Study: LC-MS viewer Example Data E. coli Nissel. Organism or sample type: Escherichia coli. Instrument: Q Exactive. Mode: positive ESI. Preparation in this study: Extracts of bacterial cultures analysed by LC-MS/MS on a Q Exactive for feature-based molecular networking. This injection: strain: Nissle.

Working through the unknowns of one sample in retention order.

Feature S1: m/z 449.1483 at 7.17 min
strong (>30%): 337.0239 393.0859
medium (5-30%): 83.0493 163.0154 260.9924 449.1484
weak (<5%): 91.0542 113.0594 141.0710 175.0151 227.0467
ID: Tentatively CC(C)(C)c1ccc(OP2(=O)OCC3(COP(=O)(O)OC3)CO2)c(C(C)(C)C)c1 (C19H30O8P2, [M+H]+). (p = 0.50).
Chance of each structure for C19H30O8P2 [M+H]+: CC(C)(C)c1ccc(OP2(=O)OCC3(COP(=O)(O)OC3)CO2)c(C(C)(C)C)c1, p=50%; none of these, p=50%
Fragment ions: 449.1484 C19H31O8P2+ precursor; 393.0859 C15H23O8P2+ (loss of C4H8); 337.0239 C11H15O8P2+ (loss of C8H16); 260.9924 C5H11O8P2+ (loss of C14H20); 163.0154 C5H8O4P+; 83.0493 C5H7O+

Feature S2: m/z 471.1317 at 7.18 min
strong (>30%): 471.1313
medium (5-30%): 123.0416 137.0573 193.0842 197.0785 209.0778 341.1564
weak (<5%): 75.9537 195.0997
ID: Tentative composition C19H30NaO8P2+. Another ion of the same compound would help confirm this. (p = 0.71).
Fragment ions: 471.1313 C19H30NaO8P2+ precursor; 209.0778 C9H14NaO4+; 197.0785 C8H14NaO4+; 195.0997 C9H16NaO3+; 193.0842 C9H14NaO3+; 137.0573 C6H10NaO2+; 123.0416 C5H8NaO2+

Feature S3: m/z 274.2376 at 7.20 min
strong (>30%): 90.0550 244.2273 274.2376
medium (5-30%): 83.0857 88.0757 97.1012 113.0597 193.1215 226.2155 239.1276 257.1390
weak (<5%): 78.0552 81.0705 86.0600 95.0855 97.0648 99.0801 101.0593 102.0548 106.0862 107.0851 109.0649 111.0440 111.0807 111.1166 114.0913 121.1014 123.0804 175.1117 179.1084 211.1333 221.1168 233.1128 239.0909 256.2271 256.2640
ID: Ion C15H32NO3+, likely [M+H]+ of C15H31NO3; structure open. (p = 0.72).
Fragment ions: 274.2376 C15H32NO3+ precursor; 256.2271 C15H30NO2+ (loss of H2O); 244.2273 C14H30NO2+ (loss of CH2O); 123.0804 C8H11O+ (loss of C7H21NO2); 121.1014 C9H13+ (loss of C6H19NO3); 114.0913 C6H12NO+ (loss of C9H20O2); 113.0597 C6H9O2+ (loss of C9H23NO); 111.1166 C8H15+ (loss of C7H17NO3); 111.0807 C7H11O+ (loss of C8H21NO2); 111.0440 C6H7O2+ (loss of C9H25NO); 109.0649 C7H9O+ (loss of C8H23NO2); 107.0851 C8H11+ (loss of C7H21NO3); 106.0862 C4H12NO2+ (loss of C11H20O); 102.0548 C4H8NO2+ (loss of C11H24O); 101.0593 C5H9O2+ (loss of C10H23NO); 99.0801 C6H11O+ (loss of C9H21NO2); 97.1012 C7H13+ (loss of C8H19NO3); 97.0648 C6H9O+ (loss of C9H23NO2); 95.0855 C7H11+ (loss of C8H21NO3); 90.0550 C3H8NO2+ (loss of C12H24O); 88.0757 C4H10NO+ (loss of C11H22O2); 86.0600 C4H8NO+ (loss of C11H24O2); 83.0857 C6H11+ (loss of C9H21NO3); 81.0705 C6H9+ (loss of C9H23NO3); 78.0552 C2H8NO2+ (loss of C13H24O)

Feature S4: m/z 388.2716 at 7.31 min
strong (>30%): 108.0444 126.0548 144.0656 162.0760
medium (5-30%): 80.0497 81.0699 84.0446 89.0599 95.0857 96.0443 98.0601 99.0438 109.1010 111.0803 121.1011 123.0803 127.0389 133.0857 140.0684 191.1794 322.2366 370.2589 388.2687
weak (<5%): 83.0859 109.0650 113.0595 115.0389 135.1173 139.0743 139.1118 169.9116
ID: Small ions: 162.0760 C6H12NO4+, 144.0656 C6H10NO3+, 133.0857 C6H13O3+, 127.0389 C6H7O3+, 126.0548 C6H8NO2+, 123.0803 C8H11O+, 121.1011 C9H13+, 111.0803 C7H11O+, 109.1010 C8H13+, 108.0444 C6H6NO+, 99.0438 C5H7O2+, 98.0601 C5H8NO+, 96.0443 C5H6NO+, 95.0857 C7H11+, 89.0599 C4H9O2+, 84.0446 C4H6NO+, 81.0699 C6H9+, 80.0497 C5H6N+.

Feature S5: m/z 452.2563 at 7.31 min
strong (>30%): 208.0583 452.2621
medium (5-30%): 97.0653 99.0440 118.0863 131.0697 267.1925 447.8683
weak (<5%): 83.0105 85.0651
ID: Small ions: 118.0863 C5H12NO2+, 99.0440 C5H7O2+, 97.0653 C6H9O+, 85.0651 C5H9O+.

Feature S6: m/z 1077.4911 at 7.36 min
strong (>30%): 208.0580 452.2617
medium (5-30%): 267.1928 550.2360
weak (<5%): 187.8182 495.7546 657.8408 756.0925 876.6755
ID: Tentative composition C44H84N2NaO22P2+. Another ion of the same compound would help confirm this. (p = 0.71).
Fragment ions: 267.1928 C14H28NaO3+; 208.0580 C8H11NNaO4+

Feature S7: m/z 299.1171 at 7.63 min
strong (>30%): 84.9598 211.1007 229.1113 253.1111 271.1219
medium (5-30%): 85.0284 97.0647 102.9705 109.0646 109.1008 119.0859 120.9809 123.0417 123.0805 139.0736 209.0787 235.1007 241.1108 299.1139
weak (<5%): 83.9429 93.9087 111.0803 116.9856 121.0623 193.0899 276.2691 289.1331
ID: Mass differences fit CO to 271.1219, CH2O2 to 253.1111. Small ions: 123.0805 C8H11O+, 119.0859 C9H11+, 109.1008 C8H13+, 109.0646 C7H9O+, 97.0647 C6H9O+, 85.0284 C4H5O2+.

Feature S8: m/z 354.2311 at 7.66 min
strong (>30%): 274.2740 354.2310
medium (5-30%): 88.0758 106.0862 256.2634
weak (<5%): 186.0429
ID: Ion C16H36NO5S+, likely [M+H]+ of C16H35NO5S; structure open. Class: Organic sulfuric acids and derivatives. (p = 0.85).
Chance of each structure for C16H35NO5S [M+H]+: CCCCCCCCCCCCN(CCO)CCOS(=O)(=O)O (in silico), p=14%; none of these, p=86%
Fragment ions: 354.2310 C16H36NO5S+ precursor; 274.2740 C16H36NO2+ (loss of SO3); 256.2634 C16H34NO+ (loss of H2O4S); 106.0862 C4H12NO2+; 88.0758 C4H10NO+

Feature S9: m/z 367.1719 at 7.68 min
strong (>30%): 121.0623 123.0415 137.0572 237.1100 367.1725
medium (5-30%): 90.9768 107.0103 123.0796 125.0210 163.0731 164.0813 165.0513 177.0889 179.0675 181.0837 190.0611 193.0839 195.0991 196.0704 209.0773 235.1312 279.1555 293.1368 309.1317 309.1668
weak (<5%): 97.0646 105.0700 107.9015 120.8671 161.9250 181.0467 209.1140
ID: Ion C17H28NaO7+, likely [M+Na]+ of C17H28O7; structure open. (p = 0.83).
Fragment ions: 367.1725 C17H28NaO7+ precursor; 309.1668 C15H26NaO5+ (loss of C2H2O2); 309.1317 C14H22NaO6+ (loss of C3H6O); 293.1368 C14H22NaO5+ (loss of C3H6O2); 237.1100 C11H18NaO4+ (loss of C6H10O3); 235.1312 C12H20NaO3+ (loss of C5H8O4); 209.1140 C10H18NaO3+ (loss of C7H10O4); 195.0991 C9H16NaO3+ (loss of C8H12O4); 193.0839 C9H14NaO3+ (loss of C8H14O4); 181.0837 C8H14NaO3+ (loss of C9H14O4); 181.0467 C7H10NaO4+ (loss of C10H18O3); 179.0675 C8H12NaO3+ (loss of C9H16O4); 177.0889 C9H14NaO2+ (loss of C8H14O5); 165.0513 C7H10NaO3+; 163.0731 C8H12NaO2+; 137.0572 C6H10NaO2+; 125.0210 C4H6NaO3+; 123.0796 C8H11O+; 123.0415 C5H8NaO2+; 121.0623 C6H10NaO+; 107.0103 C4H4NaO2+; 105.0700 C8H9+; 97.0646 C6H9O+

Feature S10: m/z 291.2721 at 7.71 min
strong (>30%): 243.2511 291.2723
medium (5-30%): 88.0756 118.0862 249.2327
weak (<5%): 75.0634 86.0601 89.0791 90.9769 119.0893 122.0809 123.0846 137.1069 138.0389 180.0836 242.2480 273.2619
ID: Small ions: 88.0756 C4H10NO+.

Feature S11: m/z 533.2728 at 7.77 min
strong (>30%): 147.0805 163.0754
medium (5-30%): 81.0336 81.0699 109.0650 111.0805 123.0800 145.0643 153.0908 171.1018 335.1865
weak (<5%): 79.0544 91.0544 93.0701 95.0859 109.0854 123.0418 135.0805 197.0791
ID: Small ions: 171.1018 C9H15O3+, 145.0643 C10H9O+, 123.0800 C8H11O+, 111.0805 C7H11O+, 109.0650 C7H9O+, 81.0699 C6H9+, 81.0336 C5H5O+. Formula candidates: C27H42NaO9+ (score 0.34, explains 90%).

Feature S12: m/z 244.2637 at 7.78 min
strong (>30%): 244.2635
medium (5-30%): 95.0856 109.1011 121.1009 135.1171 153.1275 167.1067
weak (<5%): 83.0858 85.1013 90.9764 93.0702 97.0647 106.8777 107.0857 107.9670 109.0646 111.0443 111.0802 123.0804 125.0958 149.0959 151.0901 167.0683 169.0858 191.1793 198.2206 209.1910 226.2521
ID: Mass differences fit H2O to 226.2521. Small ions: 85.1013 C6H13+.

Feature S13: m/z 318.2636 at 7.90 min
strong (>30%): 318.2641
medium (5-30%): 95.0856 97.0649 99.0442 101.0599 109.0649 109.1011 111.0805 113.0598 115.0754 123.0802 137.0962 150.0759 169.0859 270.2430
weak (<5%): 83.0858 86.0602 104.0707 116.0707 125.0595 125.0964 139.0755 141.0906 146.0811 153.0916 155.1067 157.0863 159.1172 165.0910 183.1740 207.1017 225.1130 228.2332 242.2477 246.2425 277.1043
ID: Formula candidates: C17H36NO4+ (score 0.89, explains 100%). If C17H36NO4+: fragment formulas: 270.2430 C16H32NO2+, 246.2425 C14H32NO2+, 242.2477 C15H32NO+, 228.2332 C14H30NO+, 183.1740 C12H23O+, 169.0859 C9H13O3+, 165.0910 C10H13O2+, 159.1172 C12H15+, 157.0863 C8H13O3+, 155.1067 C9H15O2+, 153.0916 C9H13O2+, 150.0759 C5H12NO4+, 141.0906 C8H13O2+, 139.0755 C8H11O2+, 137.0962 C9H13O+, 125.0964 C8H13O+, 125.0595 C7H9O2+, 123.0802 C8H11O+, 115.0754 C6H11O2+, 113.0598 C6H9O2+, 111.0805 C7H11O+, 109.1011 C8H13+, 109.0649 C7H9O+, 101.0599 C5H9O2+, 99.0442 C5H7O2+, 97.0649 C6H9O+, 95.0856 C7H11+, 83.0858 C6H11+.

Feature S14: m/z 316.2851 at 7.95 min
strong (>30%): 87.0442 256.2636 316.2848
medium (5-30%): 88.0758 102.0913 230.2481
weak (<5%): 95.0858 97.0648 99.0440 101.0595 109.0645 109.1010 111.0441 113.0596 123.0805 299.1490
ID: Tentatively 2-[dodecyl(2-hydroxyethyl)amino]ethyl acetate, CCCCCCCCCCCCN(CCO)CCOC(C)=O or a related isomer (C18H37NO3, [M+H]+). (p = 0.58).
Chance of each structure for C18H37NO3 [M+H]+: 2-[dodecyl(2-hydroxyethyl)amino]ethyl acetate, CCCCCCCCCCCCN(CCO)CCOC(C)=O, p=58%; none of these, p=42%
Fragment ions: 316.2848 C18H38NO3+ precursor; 256.2636 C16H34NO+ (loss of C2H4O2); 230.2481 C14H32NO+ (loss of C4H6O2); 123.0805 C8H11O+ (loss of C10H27NO2); 102.0913 C5H12NO+; 97.0648 C6H9O+; 88.0758 C4H10NO+; 87.0442 C4H7O2+

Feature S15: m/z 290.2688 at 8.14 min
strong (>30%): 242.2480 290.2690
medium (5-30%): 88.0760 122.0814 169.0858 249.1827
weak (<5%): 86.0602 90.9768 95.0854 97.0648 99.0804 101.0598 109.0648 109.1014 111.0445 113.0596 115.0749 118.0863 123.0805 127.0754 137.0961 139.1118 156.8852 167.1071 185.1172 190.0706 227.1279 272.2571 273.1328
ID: Tentative composition C16H36NO3+. (p = 0.87).
Chance of each structure: 16-hydroxypalmitic acid, O=C(O)CCCCCCCCCCCCCCCO as [M+NH4]+, p=10%; hydroxyhexadecanoate, CCCCCCCCCCCCCCC(O)C(=O)O as [M+NH4]+, p=4%; N,N-bis(2-hydroxyethyl)dodecan-1-amine oxide, CCCCCCCCCCCC[N+]([O-])(CCO)CCO as [M+H]+, p=4%; none of these, p=82%
Fragment ions: 290.2690 C16H36NO3+ precursor; 242.2480 C15H32NO+ (loss of CH4O2); 137.0961 C9H13O+ (loss of C7H23NO2); 127.0754 C7H11O2+ (loss of C9H25NO); 123.0805 C8H11O+ (loss of C8H25NO2); 122.0814 C4H12NO3+ (loss of C12H24); 118.0863 C5H12NO2+ (loss of C11H24O); 113.0596 C6H9O2+ (loss of C10H27NO); 109.1014 C8H13+ (loss of C8H23NO3); 109.0648 C7H9O+ (loss of C9H27NO2); 101.0598 C5H9O2+ (loss of C11H27NO); 99.0804 C6H11O+ (loss of C10H25NO2); 97.0648 C6H9O+ (loss of C10H27NO2); 88.0760 C4H10NO+

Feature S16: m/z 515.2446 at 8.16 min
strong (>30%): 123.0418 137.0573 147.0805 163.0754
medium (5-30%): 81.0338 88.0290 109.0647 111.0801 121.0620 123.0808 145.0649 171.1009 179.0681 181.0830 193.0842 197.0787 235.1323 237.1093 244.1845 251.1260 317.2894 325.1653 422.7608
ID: Small ions: 123.0808 C8H11O+, 111.0801 C7H11O+, 109.0647 C7H9O+, 81.0338 C5H5O+.
